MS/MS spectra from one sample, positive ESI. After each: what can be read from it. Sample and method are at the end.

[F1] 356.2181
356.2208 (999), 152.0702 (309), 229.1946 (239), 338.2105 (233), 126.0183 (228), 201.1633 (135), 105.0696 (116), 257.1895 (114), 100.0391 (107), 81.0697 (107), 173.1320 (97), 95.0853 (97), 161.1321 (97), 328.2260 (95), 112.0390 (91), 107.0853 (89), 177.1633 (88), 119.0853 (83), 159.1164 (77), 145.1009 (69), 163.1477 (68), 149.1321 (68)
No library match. No formula scored well. By mass alone: 173.1320 C13H17+, 163.1477 C12H19+, 161.1321 C12H17+, 159.1164 C12H15+, 152.0702 C8H10NO2+, 149.1321 C11H17+, 145.1009 C11H13+, 126.0183 C5H4NO3+, 119.0853 C9H11+, 112.0390 C5H6NO2+, 107.0853 C8H11+, 105.0696 C8H9+, 100.0391 C4H6NO2+, 95.0853 C7H11+, 81.0697 C6H9+. Elutes at 7.3 min.

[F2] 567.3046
201.1634 (999, C15H21+), 184.1693 (723, C11H22NO+), 198.1121 (434, C10H16NO3+), 199.1477 (329, C15H19+), 424.2479 (226, C26H34NO4+), 145.1008 (193, C11H13+), 188.0550 (149, C7H10NO5+), 227.1427 (121, C16H19O+), 398.2656 (103, C22H38O6+•), 170.0442 (102, C7H8NO4+), 102.0548 (96, C4H8NO2+), 173.1322 (93, C13H17+), 152.0339 (89, C7H6NO3+), 81.0697 (89, C6H9+), 95.0853 (80, C7H11+), 366.3708 (78), 202.1666 (76), 109.1010 (75, C8H13+), 567.3054 (66, precursor), 84.0442 (62, C4H6NO+), 69.0698 (61, C5H9+), 185.1726 (56)
Ion formula probably C32H43N2O7+. Elutes at 10.1 min.

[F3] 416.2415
200.0913 (999, C9H14NO4+), 58.0653 (710, C3H8N+), 398.2702 (679), 159.1165 (430, C12H15+), 188.0550 (331, C7H10NO5+), 156.1016 (330, C8H14NO2+), 134.0959 (310, C9H12N+), 168.1015 (281, C9H14NO2+), 173.1322 (248, C13H17+), 312.1695 (236), 119.0854 (231, C9H11+), 143.0810 (220), 152.0339 (205, C7H6NO3+), 170.0447 (200, C7H8NO4+), 199.1469 (192, C15H19+), 326.2108 (183, C21H28NO2+), 161.1321 (179, C12H17+), 213.1626 (155, C16H21+), 416.2353 (154), 102.0550 (153, C4H8NO2+), 105.0695 (151, C8H9+), 399.2721 (149)
Ion C24H34NO5+, likely [M+H]+ of C24H33NO5; structure open. A better scan would help confirm this. Elutes at 12.0 min.

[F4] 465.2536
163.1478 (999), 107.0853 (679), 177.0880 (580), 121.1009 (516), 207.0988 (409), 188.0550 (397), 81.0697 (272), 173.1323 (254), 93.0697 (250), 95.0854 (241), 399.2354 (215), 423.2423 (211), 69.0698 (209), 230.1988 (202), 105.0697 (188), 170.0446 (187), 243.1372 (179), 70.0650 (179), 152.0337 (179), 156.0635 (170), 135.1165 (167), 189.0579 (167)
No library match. No formula scored well. Mass differences fit C2H2O to 423.2423. By mass alone: 173.1323 C13H17+, 170.0446 C7H8NO4+, 163.1478 C12H19+, 135.1165 C10H15+, 121.1009 C9H13+, 107.0853 C8H11+, 105.0697 C8H9+, 95.0854 C7H11+, 93.0697 C7H9+, 81.0697 C6H9+, 70.0650 C4H8N+, 69.0698 C5H9+. Often a marker: 70.0650 (proline immonium); isomers are possible. Elutes at 6.2 min.

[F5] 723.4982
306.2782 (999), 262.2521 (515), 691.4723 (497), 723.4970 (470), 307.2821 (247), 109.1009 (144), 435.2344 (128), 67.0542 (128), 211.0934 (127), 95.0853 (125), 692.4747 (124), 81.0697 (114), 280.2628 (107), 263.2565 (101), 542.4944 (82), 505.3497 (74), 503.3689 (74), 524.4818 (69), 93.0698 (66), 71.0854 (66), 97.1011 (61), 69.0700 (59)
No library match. No formula scored well. Mass differences fit CH4O to 691.4723. By mass alone: 109.1009 C8H13+, 97.1011 C7H13+, 95.0853 C7H11+, 93.0698 C7H9+, 81.0697 C6H9+, 71.0854 C5H11+, 69.0700 C5H9+, 67.0542 C5H7+. Elutes at 9.9 min.

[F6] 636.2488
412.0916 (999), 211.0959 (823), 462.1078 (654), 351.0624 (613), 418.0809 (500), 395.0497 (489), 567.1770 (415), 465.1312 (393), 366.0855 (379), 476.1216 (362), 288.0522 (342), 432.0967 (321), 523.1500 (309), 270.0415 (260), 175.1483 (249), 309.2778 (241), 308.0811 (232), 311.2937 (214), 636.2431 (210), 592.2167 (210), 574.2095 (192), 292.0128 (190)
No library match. No formula scored well. Elutes at 9.0 min.

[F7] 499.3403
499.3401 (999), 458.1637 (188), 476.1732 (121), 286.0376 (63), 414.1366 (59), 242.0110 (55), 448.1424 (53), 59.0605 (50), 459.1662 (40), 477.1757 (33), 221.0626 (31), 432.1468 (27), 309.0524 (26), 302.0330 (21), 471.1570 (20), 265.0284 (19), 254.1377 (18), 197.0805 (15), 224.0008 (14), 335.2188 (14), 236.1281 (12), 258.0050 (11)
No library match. No formula scored well. By mass alone: 59.0605 C2H7N2+. Elutes at 8.5 min.

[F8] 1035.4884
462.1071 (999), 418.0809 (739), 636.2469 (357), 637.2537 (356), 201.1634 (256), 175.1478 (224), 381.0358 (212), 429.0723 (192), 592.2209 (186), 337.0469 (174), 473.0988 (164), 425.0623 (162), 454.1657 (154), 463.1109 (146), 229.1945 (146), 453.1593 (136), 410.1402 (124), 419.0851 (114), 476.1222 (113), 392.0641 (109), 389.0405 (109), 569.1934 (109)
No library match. No formula scored well. Elutes at 9.1 min.

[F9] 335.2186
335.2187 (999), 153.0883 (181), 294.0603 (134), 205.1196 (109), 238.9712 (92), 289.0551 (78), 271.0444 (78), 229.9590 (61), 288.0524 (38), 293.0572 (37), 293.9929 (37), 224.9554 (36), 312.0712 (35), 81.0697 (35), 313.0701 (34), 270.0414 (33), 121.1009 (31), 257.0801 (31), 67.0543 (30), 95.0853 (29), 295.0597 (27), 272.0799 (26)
Ion C18H32NaO4+, likely [M+Na]+ of C18H32O4; structure open. Elutes at 6.1 min.

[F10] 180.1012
180.1014 (999, precursor), 120.0441 (663, C7H6NO+), 138.0910 (608, C8H12NO+), 124.0390 (596, C6H6NO2+), 157.0568 (503), 163.0748 (468, C10H11O2+), 57.0700 (456, C4H9+), 116.9716 (418), 139.9876 (310), 121.0645 (287, C8H9O+), 56.9650 (253), 152.1066 (247, C9H14NO+), 96.0441 (245, C5H6NO+), 115.0388 (229), 153.0906 (229, C9H13O2+), 135.0802 (228, C9H11O+), 138.0546 (212, C7H8NO2+), 148.0513 (204, C9H8O2+•), 139.0750 (201, C8H11O2+), 162.0909 (198, C10H12NO+), 93.0697 (196, C7H9+), 97.0282 (169, C5H5O2+)
Ion formula probably C10H14NO2+. Elutes at 7.1 min.

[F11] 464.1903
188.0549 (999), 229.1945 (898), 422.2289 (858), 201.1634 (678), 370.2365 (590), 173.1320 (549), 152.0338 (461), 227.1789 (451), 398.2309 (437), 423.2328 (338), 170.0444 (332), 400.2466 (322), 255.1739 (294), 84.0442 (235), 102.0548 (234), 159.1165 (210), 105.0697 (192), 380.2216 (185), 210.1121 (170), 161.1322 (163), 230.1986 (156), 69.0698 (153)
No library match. No formula scored well. By mass alone: 173.1320 C13H17+, 170.0444 C7H8NO4+, 161.1322 C12H17+, 159.1165 C12H15+, 105.0697 C8H9+, 102.0548 C4H8NO2+, 84.0442 C4H6NO+, 69.0698 C5H9+. Often a marker: 84.0442 (glutamate or glutamine fragment); isomers are possible. Elutes at 7.5 min.

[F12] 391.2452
149.0230 (999, C8H5O3+), 331.2234 (809, C19H32NaO3+), 71.0854 (161, C5H11+), 167.0334 (135, C8H7O4+), 57.0700 (116, C4H9+), 391.2456 (106, precursor), 332.2267 (94), 177.0880 (65, C9H14NaO2+), 336.0036 (60), 207.0988 (44, C10H16NaO3+), 109.1010 (42, C8H13+), 150.0264 (41), 69.0698 (41, C5H9+), 81.0697 (38), 345.0154 (36), 95.0854 (36), 107.0853 (30), 350.0553 (30), 251.2007 (28), 135.1163 (23), 123.0437 (22), 121.1006 (21)
Ion C21H36NaO5+, likely [M+Na]+ of C21H36O5; structure open. Elutes at 7.0 min.
Chance of each structure for C21H36O5 [M+Na]+: 1,2r-diacetoxy-4r-hydroxy-n-heptadeca-16-yne, C#CCCCCCCCCCCCC(O)CC(COC(C)=O)OC(C)=O 0.10 | [(2R,4R)-2-acetyloxy-1-hydroxyheptadec-16-yn-4-yl] acetate, C#CCCCCCCCCCCCC(CC(CO)OC(C)=O)OC(C)=O 0.10 | 1,4r-diacetoxy-2r-hydroxy-n-heptadec-16-yne, C#CCCCCCCCCCCCC(CC(O)COC(C)=O)OC(C)=O 0.04 | other 0.76

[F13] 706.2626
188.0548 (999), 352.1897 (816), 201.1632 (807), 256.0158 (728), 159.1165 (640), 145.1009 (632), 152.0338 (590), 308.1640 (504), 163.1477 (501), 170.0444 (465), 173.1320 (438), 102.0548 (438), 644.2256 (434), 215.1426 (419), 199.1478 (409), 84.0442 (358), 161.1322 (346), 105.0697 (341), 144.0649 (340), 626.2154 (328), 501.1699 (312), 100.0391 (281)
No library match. Tentative formulas, best first: C41H40NO10+ (100% of fragment height). If right, neutral C41H39NO10, [M+H]+. Assuming C41H40NO10+: fragment formulas: 644.2256 C39H34NO8+, 626.2154 C39H32NO7+, 501.1699 C33H25O5+, 352.1897 C22H26NO3+, 308.1640 C20H22NO2+, 215.1426 C15H19O+, 201.1632 C15H21+, 199.1478 C15H19+, 188.0548 C7H10NO5+, 173.1320 C13H17+, 170.0444 C7H8NO4+, 163.1477 C12H19+, 161.1322 C12H17+, 159.1165 C12H15+, 152.0338 C7H6NO3+, 145.1009 C11H13+, 144.0649 C6H10NO3+, 105.0697 C8H9+, 102.0548 C4H8NO2+, 100.0391 C4H6NO2+, 84.0442 C4H6NO+. Elutes at 6.8 min.

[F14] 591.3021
192.0626 (999, C8H11NNaO3+), 422.2289 (941, C24H33NNaO4+), 591.3007 (719, precursor), 490.2185 (224, C27H33NNaO6+), 210.0370 (168, C7H9NNaO5+), 423.2318 (128), 278.0265 (103, C10H9NNaO7+), 404.2182 (102, C24H31NNaO3+), 210.0728 (102, C8H13NNaO4+), 379.1099 (90), 361.0993 (73, C15H18N2NaO7+), 508.2288 (53, C27H35NNaO7+), 188.0313 (50, C8H7NNaO3+), 193.0662 (41), 378.2021 (41, C22H29NNaO3+), 201.1631 (40, C15H21+), 347.1606 (33), 296.0368 (33), 491.2213 (31), 145.1008 (30), 234.1483 (29), 464.2399 (27)
Ion C32H44N2NaO7+, likely [M+Na]+ of C32H44N2O7; structure open. Elutes at 8.2 min.

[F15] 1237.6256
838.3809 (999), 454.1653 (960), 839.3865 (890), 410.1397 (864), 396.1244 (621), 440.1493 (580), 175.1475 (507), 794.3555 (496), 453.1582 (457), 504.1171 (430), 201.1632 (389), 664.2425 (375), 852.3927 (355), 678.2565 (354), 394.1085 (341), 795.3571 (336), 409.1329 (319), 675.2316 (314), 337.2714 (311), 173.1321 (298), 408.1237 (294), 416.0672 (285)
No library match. No formula scored well. By mass alone: 173.1321 C13H17+. Elutes at 10.4 min.

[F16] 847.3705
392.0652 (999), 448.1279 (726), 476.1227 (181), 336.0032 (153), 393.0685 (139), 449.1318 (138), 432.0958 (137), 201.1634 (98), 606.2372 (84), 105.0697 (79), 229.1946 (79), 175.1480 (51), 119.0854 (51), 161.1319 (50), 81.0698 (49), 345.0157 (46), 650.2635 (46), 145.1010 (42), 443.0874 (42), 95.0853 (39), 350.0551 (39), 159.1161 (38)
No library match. No formula scored well. By mass alone: 119.0854 C9H11+, 105.0697 C8H9+. Elutes at 6.4 min.

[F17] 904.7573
305.9796 (999), 104.1068 (500), 95.0853 (448, C7H11+), 81.0697 (428, C6H9+), 67.0541 (318, C5H7+), 353.2293 (276), 575.5013 (270, C37H67O4+), 277.2151 (259, C18H29O2+), 109.1009 (252, C8H13+), 647.4827 (214), 93.0696 (206, C7H9+), 71.0855 (206, C5H11+), 613.4800 (190), 648.4850 (166), 83.0853 (165, C6H11+), 286.9895 (155), 121.1010 (151, C9H13+), 69.0697 (148, C5H9+), 81.0334 (146, C5H5O+), 123.1166 (137, C9H15+), 589.4814 (132, C37H65O5+), 107.0854 (126, C8H11+)
Composition C55H102NO8+; not identified further. Elutes at 12.1 min.

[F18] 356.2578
120.0441 (999, C7H6NO+), 81.0697 (737, C6H9+), 152.0702 (558, C8H10NO2+), 95.0853 (343, C7H11+), 121.1009 (334, C9H13+), 109.1009 (179, C8H13+), 149.1321 (172, C11H17+), 135.1164 (139, C10H15+), 107.0853 (131, C8H11+), 69.0698 (122, C5H9+), 314.3316 (122), 93.0698 (102, C7H9+), 214.1063 (101), 67.0542 (93, C5H7+), 123.1162 (92, C9H15+), 137.1317 (77, C10H17+), 73.0283 (64, C3H5O2+), 57.0701 (63, C4H9+), 83.0853 (62, C6H11+), 97.1010 (60, C7H13+), 338.2108 (60), 245.2258 (58, C18H29+)
Ion formula probably C23H34NO2+. Elutes at 9.3 min.
Chance of each structure for C23H33NO2 [M+H]+: Azastene, CC1(C)C2=CCC3C(CCC4(C)C3CCC4(C)O)C2(C)Cc2cnoc21 0.07 | CCNC1=CC(=O)C(CC2(C)C(C)CCC3(C)C(C)=CCCC32)=CC1=O 0.03 | other 0.90

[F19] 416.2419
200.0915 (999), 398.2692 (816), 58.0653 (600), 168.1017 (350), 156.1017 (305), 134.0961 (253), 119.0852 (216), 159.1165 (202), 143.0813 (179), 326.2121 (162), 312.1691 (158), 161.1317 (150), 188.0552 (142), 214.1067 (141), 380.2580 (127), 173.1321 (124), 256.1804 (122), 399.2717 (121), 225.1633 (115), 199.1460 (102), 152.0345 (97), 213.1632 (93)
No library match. No formula scored well. By mass alone: 173.1321 C13H17+, 168.1017 C9H14NO2+, 161.1317 C12H17+, 159.1165 C12H15+, 156.1017 C8H14NO2+, 143.0813 C6H11N2O2+, 134.0961 C9H12N+, 119.0852 C9H11+, 58.0653 C3H8N+. Elutes at 11.7 min.

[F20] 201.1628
201.1633 (999, precursor), 157.0568 (547), 145.1009 (367, C11H13+), 57.0694 (220, C4H9+), 148.0514 (218), 159.1165 (179, C12H15+), 105.0697 (177, C8H9+), 93.0697 (120, C7H9+), 81.0697 (116, C6H9+), 165.0907 (116), 198.0070 (112), 119.0853 (108, C9H11+), 180.0728 (97), 155.0961 (97), 95.0854 (97, C7H11+), 107.0853 (95, C8H11+), 131.0853 (93, C10H11+), 109.1009 (80, C8H13+), 121.1009 (76, C9H13+), 146.0505 (72), 79.0541 (67, C6H7+), 156.0989 (64)
Ion formula probably C15H21+. Elutes at 6.7 min.

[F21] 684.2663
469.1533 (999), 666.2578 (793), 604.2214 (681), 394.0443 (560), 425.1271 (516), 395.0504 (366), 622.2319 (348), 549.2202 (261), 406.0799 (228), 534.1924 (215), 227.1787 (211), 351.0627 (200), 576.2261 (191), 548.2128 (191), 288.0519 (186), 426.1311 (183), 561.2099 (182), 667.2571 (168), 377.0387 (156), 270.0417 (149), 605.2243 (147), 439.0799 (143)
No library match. Tentative formulas, best first: C39H39N3NaO7+ (96% of fragment height). Mass differences fit H2O to 666.2578. Elutes at 6.5 min.

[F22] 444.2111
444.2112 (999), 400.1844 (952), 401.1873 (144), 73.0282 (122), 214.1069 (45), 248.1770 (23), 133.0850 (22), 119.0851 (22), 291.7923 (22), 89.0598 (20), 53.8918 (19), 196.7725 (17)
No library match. Tentative formulas, best first: C19H36NNaO7P+ (68% of fragment height); C23H30N3O6+ (68% of fragment height). By mass alone: 73.0282 C3H5O2+. Elutes at 11.6 min.

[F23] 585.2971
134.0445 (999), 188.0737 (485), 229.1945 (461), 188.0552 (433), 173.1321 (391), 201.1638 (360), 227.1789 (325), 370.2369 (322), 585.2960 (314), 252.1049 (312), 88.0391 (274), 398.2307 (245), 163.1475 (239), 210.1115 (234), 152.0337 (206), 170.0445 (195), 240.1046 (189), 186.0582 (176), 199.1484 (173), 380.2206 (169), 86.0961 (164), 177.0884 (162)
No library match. Tentative formulas, best first: C32H45N2O6S+ (100% of fragment height). By mass alone: 173.1321 C13H17+, 170.0445 C7H8NO4+, 163.1475 C12H19+, 88.0391 C3H6NO2+, 86.0961 C5H12N+. Often a marker: 86.0961 (leucine or isoleucine immonium); isomers are possible. Elutes at 6.3 min.

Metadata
Organism: Alternaria
Mass spectrometer: Q Exactive
Study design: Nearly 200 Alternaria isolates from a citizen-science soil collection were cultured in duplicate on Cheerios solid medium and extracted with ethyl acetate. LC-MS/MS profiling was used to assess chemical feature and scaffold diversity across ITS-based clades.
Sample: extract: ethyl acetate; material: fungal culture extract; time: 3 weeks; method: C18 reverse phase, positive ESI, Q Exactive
Project: Chemical and Genetic Fungal Diversity
MassIVE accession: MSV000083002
